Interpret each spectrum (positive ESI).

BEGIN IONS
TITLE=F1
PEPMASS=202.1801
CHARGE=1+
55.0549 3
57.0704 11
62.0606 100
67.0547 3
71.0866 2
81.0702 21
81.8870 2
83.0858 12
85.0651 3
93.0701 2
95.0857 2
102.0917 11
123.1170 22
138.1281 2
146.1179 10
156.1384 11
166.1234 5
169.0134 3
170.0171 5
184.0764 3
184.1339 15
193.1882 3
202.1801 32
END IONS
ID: [M+H]+ of C11H23NO2, probably 4-Hydroxy-1-(2-hydroxyethyl)-2,2,6,6-tetramethylpiperidine, CC1(C)CC(O)CC(C)(C)N1CCO. (p = 0.82). Retention 107 s.
Candidates for C11H23NO2 [M+H]+, with the chance of each: 4-Hydroxy-1-(2-hydroxyethyl)-2,2,6,6-tetramethylpiperidine, CC1(C)CC(O)CC(C)(C)N1CCO: 0.82 | none of these: 0.18
Peak assignments: 202.1801 = C11H24NO2+ precursor | 156.1384 = C9H18NO+ (loss of C2H6O) | 146.1179 = C7H16NO2+ (loss of C4H8) | 123.1170 = C9H15+ (loss of C2H9NO2) | 102.0917 = C5H12NO+ | 83.0858 = C6H11+ | 81.0702 = C6H9+ | 62.0606 = C2H8NO+ | 57.0704 = C4H9+

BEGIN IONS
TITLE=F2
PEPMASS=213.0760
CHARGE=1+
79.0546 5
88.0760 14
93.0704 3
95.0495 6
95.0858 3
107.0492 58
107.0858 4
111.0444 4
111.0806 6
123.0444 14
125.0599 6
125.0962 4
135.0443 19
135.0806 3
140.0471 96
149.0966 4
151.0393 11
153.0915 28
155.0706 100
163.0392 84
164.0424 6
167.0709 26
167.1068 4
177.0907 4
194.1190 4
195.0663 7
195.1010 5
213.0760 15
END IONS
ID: [M+H]+ of C10H12O5, probably Danielone, COc1cc(C(=O)CO)cc(OC)c1O. Likely class: Organooxygen compounds. (p = 0.73). Retention 107 s.
Candidates for C10H12O5 [M+H]+, with the chance of each: Danielone, COc1cc(C(=O)CO)cc(OC)c1O: 0.73 | none of these: 0.27
Peak assignments: 213.0760 = C10H13O5+ precursor | 195.0663 = C10H11O4+ (loss of H2O) | 167.0709 = C9H11O3+ (loss of CH2O2) | 163.0392 = C9H7O3+ (loss of CH6O2) | 155.0706 = C8H11O3+ from *c1cc(OC)c(O)c(OC)c1 | 151.0393 = C8H7O3+ (loss of C2H6O2) | 140.0471 = C7H8O3+• | 135.0443 = C8H7O2+ methylenedioxybenzyl or methoxybenzoyl | 125.0962 = C8H13O+ (loss of C2O4) | 125.0599 = C7H9O2+ (loss of C3H4O3) | 123.0444 = C7H7O2+ (loss of C3H6O3) | 111.0806 = C7H11O+ | 111.0444 = C6H7O2+ | 107.0492 = C7H7O+ | 95.0495 = C6H7O+ | 79.0546 = C6H7+

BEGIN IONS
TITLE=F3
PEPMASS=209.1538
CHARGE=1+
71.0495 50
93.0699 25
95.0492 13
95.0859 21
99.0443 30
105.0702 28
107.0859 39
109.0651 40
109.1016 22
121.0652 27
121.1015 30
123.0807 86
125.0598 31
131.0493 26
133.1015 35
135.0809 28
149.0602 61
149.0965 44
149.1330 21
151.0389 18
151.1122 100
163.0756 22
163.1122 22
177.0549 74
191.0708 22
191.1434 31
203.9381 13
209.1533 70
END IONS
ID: C13H21O2+; most likely C13H20O2 as [M+H]+. No structure assigned. (p = 0.83). Retention 109 s.
Peak assignments: 209.1533 = C13H21O2+ precursor | 191.1434 = C13H19O+ (loss of H2O) | 163.1122 = C11H15O+ (loss of C2H6O) | 151.1122 = C10H15O+ (loss of C3H6O) | 149.1330 = C11H17+ (loss of C2H4O2) | 149.0965 = C10H13O+ (loss of C3H8O) | 135.0809 = C9H11O+ (loss of C4H10O) | 133.1015 = C10H13+ (loss of C3H8O2) | 125.0598 = C7H9O2+ (loss of C6H12) | 123.0807 = C8H11O+ (loss of C5H10O) | 121.1015 = C9H13+ (loss of C4H8O2) | 121.0652 = C8H9O+ (loss of C5H12O) | 109.1016 = C8H13+ | 109.0651 = C7H9O+ | 107.0859 = C8H11+ | 105.0702 = C8H9+ | 99.0443 = C5H7O2+ | 95.0859 = C7H11+ | 95.0492 = C6H7O+ | 93.0699 = C7H9+ | 71.0495 = C4H7O+

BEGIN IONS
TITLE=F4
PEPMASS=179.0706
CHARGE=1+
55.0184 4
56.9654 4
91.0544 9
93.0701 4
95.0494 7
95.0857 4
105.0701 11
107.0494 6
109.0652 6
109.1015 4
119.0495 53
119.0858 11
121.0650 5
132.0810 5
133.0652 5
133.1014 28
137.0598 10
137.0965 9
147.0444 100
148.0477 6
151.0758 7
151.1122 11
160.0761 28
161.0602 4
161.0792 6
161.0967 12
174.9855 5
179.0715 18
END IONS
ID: Tentatively Methyl 4-hydroxycinnamate, COC(=O)C=Cc1ccc(O)cc1 or a related isomer (C10H10O3, [M+H]+). (p = 0.53). Retention 110 s.
Candidates for C10H10O3 [M+H]+, with the chance of each: Methyl 4-hydroxycinnamate, COC(=O)C=Cc1ccc(O)cc1: 0.39 | Coniferyl aldehyde, COc1cc(C=CC=O)ccc1O: 0.07 | none of these: 0.54
Peak assignments: 179.0715 = C10H11O3+ precursor | 151.0758 = C9H11O2+ (loss of CO) | 147.0444 = C9H7O2+ (loss of CH4O) | 137.0598 = C8H9O2+ (loss of C2H2O) | 133.0652 = C9H9O+ (loss of CH2O2) | 121.0650 = C8H9O+ (loss of C2H2O2) | 119.0495 = C8H7O+ (loss of C2H4O2) | 109.0652 = C7H9O+ (loss of C3H2O2) | 107.0494 = C7H7O+ (loss of C3H4O2) | 105.0701 = C8H9+ (loss of C2H2O3) | 95.0494 = C6H7O+ (loss of C4H4O2) | 91.0544 = C7H7+ (loss of C3H4O3) | 55.0184 = C3H3O+

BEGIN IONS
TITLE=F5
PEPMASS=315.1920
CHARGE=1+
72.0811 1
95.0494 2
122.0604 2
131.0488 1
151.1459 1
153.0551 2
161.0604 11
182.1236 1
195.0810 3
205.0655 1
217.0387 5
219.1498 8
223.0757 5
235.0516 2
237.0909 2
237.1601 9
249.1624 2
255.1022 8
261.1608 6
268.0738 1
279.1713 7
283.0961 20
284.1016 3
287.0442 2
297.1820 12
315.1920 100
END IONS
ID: Precursor loses H2O to 297.1820, 2 H2O to 279.1713, 3 H2O to 261.1608. Small ions: 153.0551 C8H9O3+, 122.0604 C7H8NO+, 95.0494 C6H7O+, 72.0811 C4H10N+. Retention 110 s.

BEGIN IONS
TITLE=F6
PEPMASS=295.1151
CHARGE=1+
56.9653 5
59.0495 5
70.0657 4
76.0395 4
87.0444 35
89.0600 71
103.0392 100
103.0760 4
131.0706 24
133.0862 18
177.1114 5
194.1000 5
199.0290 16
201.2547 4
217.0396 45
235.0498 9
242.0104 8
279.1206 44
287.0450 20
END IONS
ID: Small ions: 133.0862 C6H13O3+, 131.0706 C6H11O3+, 103.0392 C4H7O3+, 89.0600 C4H9O2+, 87.0444 C4H7O2+, 59.0495 C3H7O+. Retention 111 s.

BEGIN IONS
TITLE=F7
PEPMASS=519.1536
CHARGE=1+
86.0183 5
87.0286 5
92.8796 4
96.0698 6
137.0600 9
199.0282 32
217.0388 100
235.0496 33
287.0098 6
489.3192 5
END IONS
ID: Ranked ion formulas (unconfirmed): C22H33O10P2+ (71% of fragment height). Retention 112 s.

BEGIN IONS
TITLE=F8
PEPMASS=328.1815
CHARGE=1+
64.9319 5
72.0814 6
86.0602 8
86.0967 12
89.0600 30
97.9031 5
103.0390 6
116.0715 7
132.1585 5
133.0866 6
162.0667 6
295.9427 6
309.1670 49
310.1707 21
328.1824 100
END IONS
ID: Small ions: 133.0866 C6H13O3+, 116.0715 C5H10NO2+, 103.0390 C4H7O3+, 89.0600 C4H9O2+, 86.0967 C5H12N+, 86.0602 C4H8NO+, 72.0814 C4H10N+. Retention 114 s.

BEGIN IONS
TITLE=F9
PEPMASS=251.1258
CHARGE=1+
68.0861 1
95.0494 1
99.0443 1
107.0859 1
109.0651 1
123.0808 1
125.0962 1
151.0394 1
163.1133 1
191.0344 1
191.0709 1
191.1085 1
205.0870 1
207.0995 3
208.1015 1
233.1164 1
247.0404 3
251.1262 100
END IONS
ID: Ion formula C12H20NaO4+; adduct and structure open. This ion alone may not settle the call. Retention 115 s.

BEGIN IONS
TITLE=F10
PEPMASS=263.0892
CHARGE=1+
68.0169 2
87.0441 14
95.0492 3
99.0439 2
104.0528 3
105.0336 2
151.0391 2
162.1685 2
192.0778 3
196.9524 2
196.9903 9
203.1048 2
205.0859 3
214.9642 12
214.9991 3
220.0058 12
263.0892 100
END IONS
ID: Tentative composition C12H16NaO5+. This ion alone may not settle the call. Retention 116 s.

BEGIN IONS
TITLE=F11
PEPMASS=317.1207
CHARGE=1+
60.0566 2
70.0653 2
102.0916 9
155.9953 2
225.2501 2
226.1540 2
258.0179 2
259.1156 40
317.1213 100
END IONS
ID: Tentative composition C12H22NaO8+. This scan alone may not settle the call. (p = 0.85). Retention 117 s.
Peak assignments: 317.1213 = C12H22NaO8+ precursor | 259.1156 = C10H20NaO6+ (loss of C2H2O2)

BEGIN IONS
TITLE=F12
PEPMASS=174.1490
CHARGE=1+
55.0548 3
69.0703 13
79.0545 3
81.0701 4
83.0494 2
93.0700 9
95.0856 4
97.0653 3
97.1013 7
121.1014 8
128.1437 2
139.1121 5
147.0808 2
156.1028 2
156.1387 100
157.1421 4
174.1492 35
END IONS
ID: [M+H]+ of C9H19NO2; best candidate, uncertain: 9-aminononanoic acid, NCCCCCCCCC(=O)O. (p = 0.68). Retention 118 s.
Candidates for C9H19NO2 [M+H]+, with the chance of each: 9-aminononanoic acid, NCCCCCCCCC(=O)O: 0.68 | none of these: 0.32
Peak assignments: 174.1492 = C9H20NO2+ precursor | 156.1387 = C9H18NO+ (loss of H2O) | 139.1121 = C9H15O+ (loss of H2O + NH3) | 121.1014 = C9H13+ (loss of 2 H2O + NH3) | 97.1013 = C7H13+ (loss of C2H7NO2) | 93.0700 = C7H9+ (loss of C2H11NO2) | 69.0703 = C5H9+

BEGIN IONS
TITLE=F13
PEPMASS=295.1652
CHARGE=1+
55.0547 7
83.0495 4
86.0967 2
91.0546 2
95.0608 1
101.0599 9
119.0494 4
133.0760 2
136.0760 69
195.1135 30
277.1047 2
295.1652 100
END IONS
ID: [M+H]+ of C15H22N2O4; probably H-Tyr-Leu-OH, CC(C)CC(NC(=O)C(N)Cc1ccc(O)cc1)C(=O)O or a near isomer. Likely class: Carboxylic acids and derivatives. (p = 0.85). Retention 118 s.
Candidates for C15H22N2O4 [M+H]+, with the chance of each: H-Tyr-Ile-OH, CCC(C)C(NC(=O)C(N)Cc1ccc(O)cc1)C(=O)O: 0.15 | H-Tyr-Leu-OH, CC(C)CC(NC(=O)C(N)Cc1ccc(O)cc1)C(=O)O: 0.09 | none of these: 0.76
Peak assignments: 295.1652 = C15H23N2O4+ precursor | 195.1135 = C10H15N2O2+ | 136.0760 = C8H10NO+ | 119.0494 = C8H7O+ | 101.0599 = C5H9O2+ | 83.0495 = C5H7O+ | 55.0547 = C4H7+

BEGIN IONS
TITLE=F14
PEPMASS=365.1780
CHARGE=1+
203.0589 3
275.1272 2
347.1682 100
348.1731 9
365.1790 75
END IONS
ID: Precursor loses H2O to 347.1682. Ranked ion formulas (unconfirmed): C20H29O4S+ (66% of fragment height). Retention 119 s.

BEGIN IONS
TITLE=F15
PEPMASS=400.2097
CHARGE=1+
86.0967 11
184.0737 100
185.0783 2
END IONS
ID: Tentatively the lipid LPC 8:0;O (C16H34NO8P, [M+H]+). (p = 0.51). Retention 120 s.
Peak assignments: 184.0737 = C5H15NO4P+ | 86.0967 = C5H12N+

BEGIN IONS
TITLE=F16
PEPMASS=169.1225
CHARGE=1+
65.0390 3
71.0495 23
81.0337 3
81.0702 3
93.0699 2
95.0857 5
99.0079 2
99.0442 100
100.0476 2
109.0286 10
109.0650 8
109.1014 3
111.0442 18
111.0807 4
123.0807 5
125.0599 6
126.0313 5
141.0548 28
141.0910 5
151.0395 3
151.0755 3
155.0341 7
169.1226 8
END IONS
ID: C10H17O2+; most likely C10H16O2 as [M+H]+. No structure assigned. (p = 0.86). Retention 120 s.
Peak assignments: 169.1226 = C10H17O2+ precursor | 141.0910 = C8H13O2+ (loss of C2H4) | 125.0599 = C7H9O2+ (loss of C3H8) | 123.0807 = C8H11O+ (loss of C2H6O) | 111.0807 = C7H11O+ (loss of C3H6O) | 111.0442 = C6H7O2+ (loss of C4H10) | 109.0650 = C7H9O+ (loss of C3H8O) | 99.0442 = C5H7O2+ (loss of C5H10) | 95.0857 = C7H11+ (loss of C3H6O2) | 71.0495 = C4H7O+ (loss of C6H10O)

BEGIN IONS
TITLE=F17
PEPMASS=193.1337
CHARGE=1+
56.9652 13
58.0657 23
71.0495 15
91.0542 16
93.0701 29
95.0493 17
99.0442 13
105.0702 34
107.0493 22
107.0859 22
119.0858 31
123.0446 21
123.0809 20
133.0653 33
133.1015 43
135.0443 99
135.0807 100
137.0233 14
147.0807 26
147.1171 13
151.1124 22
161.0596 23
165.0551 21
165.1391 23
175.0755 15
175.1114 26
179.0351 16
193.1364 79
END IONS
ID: Precursor loses CO to 165.1391. Small ions: 165.1391 C10H17N2+, 151.1124 C10H15O+, 147.1171 C11H15+, 135.0807 C9H11O+, 133.1015 C10H13+, 123.0809 C8H11O+, 119.0858 C9H11+, 107.0859 C8H11+, 107.0493 C7H7O+, 105.0702 C8H9+, 95.0493 C6H7O+, 93.0701 C7H9+, 91.0542 C7H7+, 71.0495 C4H7O+, 58.0657 C3H8N+. Retention 120 s.

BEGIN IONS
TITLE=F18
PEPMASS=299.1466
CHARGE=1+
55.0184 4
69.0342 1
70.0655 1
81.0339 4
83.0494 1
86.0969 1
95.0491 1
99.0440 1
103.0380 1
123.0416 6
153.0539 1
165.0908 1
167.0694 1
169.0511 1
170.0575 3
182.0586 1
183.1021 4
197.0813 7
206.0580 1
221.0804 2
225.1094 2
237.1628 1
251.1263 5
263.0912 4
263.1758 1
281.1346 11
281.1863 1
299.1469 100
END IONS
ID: Small ions: 99.0440 C5H7O2+, 95.0491 C6H7O+, 86.0969 C5H12N+, 83.0494 C5H7O+, 81.0339 C5H5O+, 70.0655 C4H8N+, 69.0342 C4H5O+, 55.0184 C3H3O+. Retention 122 s.

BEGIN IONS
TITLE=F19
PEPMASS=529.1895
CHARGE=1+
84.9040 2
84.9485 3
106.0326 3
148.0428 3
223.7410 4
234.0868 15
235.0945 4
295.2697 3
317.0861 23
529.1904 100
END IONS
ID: C22H34NaO13+; most likely C22H34O13 as [M+Na]+. No structure assigned. (p = 0.79). Retention 122 s.
Peak assignments: 529.1904 = C22H34NaO13+ precursor | 235.0945 = C11H16NaO4+ | 234.0868 = C11H15NaO4+•

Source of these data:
Species: Homo sapiens
MS platform: Q Exactive
This injection: extract: 100% water; swab type: S3; method: C18 RP-UHPLC Q Exactive positive; material: feces
Dataset: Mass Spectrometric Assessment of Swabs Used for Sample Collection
